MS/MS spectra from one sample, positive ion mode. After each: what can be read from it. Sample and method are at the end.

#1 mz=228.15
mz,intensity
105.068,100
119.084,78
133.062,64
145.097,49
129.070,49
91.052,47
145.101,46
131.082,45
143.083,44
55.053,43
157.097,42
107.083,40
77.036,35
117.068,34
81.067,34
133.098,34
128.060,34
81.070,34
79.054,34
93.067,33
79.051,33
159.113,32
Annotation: Low-mass fragments fit 129.070 C10H9+, 81.070 C6H9+. No confident formula. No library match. RT 26.6 min.

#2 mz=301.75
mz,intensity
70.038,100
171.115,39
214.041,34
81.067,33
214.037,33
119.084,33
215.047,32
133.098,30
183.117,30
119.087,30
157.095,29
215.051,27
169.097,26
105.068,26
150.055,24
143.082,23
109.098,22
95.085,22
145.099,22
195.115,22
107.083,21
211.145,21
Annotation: Low-mass fragments fit 95.085 C7H11+. No confident formula. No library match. RT 26.6 min.

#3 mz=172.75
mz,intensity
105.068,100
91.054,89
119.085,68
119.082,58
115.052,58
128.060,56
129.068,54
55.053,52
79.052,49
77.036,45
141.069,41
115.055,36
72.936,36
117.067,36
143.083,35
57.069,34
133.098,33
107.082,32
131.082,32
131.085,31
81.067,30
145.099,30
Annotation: No confident formula. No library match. RT 26.6 min.

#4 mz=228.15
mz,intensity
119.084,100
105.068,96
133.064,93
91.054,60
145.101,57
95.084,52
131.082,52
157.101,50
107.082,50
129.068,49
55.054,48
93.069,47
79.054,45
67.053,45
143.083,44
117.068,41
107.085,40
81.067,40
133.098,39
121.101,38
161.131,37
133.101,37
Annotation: Low-mass fragments fit 107.082 C3H11N2O2+, 55.054 C4H7+. No confident formula. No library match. RT 26.6 min.

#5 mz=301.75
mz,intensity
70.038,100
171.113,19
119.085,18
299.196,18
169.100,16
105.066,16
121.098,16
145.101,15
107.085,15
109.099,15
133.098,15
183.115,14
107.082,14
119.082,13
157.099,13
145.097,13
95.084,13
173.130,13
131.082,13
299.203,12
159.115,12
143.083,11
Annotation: No confident formula. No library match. RT 26.6 min.

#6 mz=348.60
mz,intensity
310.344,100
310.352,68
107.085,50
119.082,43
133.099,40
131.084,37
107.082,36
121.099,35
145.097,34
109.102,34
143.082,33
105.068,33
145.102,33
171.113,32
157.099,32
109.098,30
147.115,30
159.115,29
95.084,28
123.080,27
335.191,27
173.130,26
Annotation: Low-mass fragments fit 107.082 C3H11N2O2+. No confident formula. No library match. RT 26.6 min.

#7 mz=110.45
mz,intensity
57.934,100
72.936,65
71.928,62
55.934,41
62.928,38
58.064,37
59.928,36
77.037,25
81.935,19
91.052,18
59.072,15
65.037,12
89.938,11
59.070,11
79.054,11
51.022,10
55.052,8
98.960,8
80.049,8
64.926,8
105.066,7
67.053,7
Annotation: No confident formula. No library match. RT 26.6 min.

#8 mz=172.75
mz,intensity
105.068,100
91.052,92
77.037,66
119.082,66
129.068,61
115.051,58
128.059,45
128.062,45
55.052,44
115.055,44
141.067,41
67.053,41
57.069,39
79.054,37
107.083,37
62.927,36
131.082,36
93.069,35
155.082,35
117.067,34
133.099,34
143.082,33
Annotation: No confident formula. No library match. RT 26.6 min.

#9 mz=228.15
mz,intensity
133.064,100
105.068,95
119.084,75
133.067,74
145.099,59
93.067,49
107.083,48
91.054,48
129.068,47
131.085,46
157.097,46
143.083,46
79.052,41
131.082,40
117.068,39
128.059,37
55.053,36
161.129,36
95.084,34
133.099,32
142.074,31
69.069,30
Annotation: No confident formula. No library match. RT 26.6 min.

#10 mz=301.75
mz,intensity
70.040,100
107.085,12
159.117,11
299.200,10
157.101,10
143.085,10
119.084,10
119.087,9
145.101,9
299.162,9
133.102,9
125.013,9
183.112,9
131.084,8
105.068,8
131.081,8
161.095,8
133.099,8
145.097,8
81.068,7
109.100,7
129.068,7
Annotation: No confident formula. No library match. RT 26.6 min.

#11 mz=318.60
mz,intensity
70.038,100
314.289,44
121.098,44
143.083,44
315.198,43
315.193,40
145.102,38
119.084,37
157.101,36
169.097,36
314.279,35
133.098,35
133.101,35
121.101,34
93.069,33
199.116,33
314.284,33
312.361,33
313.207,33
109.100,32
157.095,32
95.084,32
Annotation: No confident formula. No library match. RT 26.6 min.

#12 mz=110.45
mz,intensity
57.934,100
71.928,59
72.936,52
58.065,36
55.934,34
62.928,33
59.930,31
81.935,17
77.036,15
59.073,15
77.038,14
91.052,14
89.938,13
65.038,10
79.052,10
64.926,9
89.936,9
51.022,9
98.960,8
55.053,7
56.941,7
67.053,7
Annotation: No confident formula. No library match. RT 26.6 min.

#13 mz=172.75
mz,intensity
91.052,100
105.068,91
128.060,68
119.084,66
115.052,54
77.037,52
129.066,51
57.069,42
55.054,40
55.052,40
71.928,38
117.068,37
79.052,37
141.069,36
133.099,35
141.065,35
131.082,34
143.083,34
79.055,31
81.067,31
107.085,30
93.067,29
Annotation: No confident formula. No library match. RT 26.6 min.

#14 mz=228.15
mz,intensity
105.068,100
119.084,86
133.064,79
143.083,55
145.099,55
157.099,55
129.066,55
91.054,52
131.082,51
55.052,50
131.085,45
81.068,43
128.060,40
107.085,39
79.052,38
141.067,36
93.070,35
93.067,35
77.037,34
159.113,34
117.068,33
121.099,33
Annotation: Low-mass fragments fit 93.070 C7H9+. No confident formula. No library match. RT 26.6 min.

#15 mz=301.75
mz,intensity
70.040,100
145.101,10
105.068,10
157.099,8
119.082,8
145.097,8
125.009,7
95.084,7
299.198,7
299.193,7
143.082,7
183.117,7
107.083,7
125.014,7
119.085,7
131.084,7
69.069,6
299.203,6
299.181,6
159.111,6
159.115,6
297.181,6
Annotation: No confident formula. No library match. RT 26.6 min.

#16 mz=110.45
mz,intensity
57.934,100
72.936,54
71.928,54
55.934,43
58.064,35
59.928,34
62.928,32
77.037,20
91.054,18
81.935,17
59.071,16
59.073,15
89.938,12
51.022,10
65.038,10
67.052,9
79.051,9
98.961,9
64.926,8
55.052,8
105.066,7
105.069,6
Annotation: No confident formula. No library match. RT 26.6 min.

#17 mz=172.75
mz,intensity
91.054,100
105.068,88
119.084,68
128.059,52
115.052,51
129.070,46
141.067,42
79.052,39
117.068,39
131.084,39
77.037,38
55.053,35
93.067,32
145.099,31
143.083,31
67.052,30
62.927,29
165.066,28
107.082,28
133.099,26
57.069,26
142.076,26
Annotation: No confident formula. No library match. RT 26.6 min.

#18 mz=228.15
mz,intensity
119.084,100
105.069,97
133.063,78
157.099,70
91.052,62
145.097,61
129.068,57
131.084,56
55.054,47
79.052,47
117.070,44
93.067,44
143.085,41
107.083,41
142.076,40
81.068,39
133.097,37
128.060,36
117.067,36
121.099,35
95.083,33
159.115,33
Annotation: Low-mass fragments fit 117.070 C9H9+, 55.054 C4H7+. No confident formula. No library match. RT 26.6 min.

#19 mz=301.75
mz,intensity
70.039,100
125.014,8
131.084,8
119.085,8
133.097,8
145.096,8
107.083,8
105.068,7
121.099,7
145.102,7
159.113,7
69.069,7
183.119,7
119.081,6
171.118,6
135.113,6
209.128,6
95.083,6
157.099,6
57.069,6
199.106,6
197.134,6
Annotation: No confident formula. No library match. RT 26.6 min.

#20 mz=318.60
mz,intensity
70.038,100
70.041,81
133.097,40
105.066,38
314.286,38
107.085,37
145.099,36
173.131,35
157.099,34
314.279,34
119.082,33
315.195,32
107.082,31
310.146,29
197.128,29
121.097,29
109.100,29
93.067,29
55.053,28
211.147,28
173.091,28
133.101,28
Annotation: Low-mass fragments fit 107.082 C3H11N2O2+, 105.066 C3H9N2O2+. No confident formula. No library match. RT 26.6 min.

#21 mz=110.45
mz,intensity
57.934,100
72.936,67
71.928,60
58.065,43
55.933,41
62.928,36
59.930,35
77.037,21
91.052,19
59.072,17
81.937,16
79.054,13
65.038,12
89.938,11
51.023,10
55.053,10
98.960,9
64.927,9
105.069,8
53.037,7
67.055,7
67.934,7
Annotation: No confident formula. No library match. RT 26.6 min.

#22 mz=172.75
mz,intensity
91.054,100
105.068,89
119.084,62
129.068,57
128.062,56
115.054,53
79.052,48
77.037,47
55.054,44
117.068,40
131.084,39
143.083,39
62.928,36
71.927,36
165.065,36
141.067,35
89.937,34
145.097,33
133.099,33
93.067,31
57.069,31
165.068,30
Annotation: No confident formula. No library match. RT 26.6 min.

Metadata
Species named by the depositors: Water
Sample: method: in-house method, reversed-phase LC-HRMS; material: river water passive sampler extract
Keywords: Network
Accession: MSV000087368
